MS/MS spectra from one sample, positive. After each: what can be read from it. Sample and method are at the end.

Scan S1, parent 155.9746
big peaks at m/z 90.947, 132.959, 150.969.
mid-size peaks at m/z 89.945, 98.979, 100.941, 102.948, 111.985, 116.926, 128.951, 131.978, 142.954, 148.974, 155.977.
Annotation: Likely inorganic or metal-containing ion. This scan alone may not settle the call. RT = 15.0 min

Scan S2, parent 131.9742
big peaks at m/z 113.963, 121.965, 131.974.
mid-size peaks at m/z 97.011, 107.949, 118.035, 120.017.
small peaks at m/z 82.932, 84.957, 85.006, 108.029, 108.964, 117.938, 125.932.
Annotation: Likely iron adduct ion: FeC2H6NO2+. This scan alone may not settle the call. RT = 14.8 min

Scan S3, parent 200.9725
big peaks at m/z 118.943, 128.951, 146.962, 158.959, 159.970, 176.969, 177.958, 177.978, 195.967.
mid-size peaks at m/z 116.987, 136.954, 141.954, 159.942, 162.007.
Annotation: Likely inorganic or metal-containing ion. RT = 14.8 min

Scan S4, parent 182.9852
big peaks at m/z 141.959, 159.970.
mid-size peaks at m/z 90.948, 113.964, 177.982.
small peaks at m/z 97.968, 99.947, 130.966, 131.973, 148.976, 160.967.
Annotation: Likely inorganic or metal-containing ion. RT = 14.9 min

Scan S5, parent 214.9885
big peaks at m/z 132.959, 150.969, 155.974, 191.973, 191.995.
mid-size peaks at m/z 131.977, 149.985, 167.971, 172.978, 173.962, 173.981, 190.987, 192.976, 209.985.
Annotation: Likely inorganic or metal-containing ion. This scan alone may not settle the call. RT = 14.9 min

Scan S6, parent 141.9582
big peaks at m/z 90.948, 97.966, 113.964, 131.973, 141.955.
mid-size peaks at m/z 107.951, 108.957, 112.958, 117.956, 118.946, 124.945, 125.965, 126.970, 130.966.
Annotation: Likely inorganic or metal-containing ion. RT = 14.9 min

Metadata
Acquired on: maXis 4G
Sample metadata: run type: blank
Title: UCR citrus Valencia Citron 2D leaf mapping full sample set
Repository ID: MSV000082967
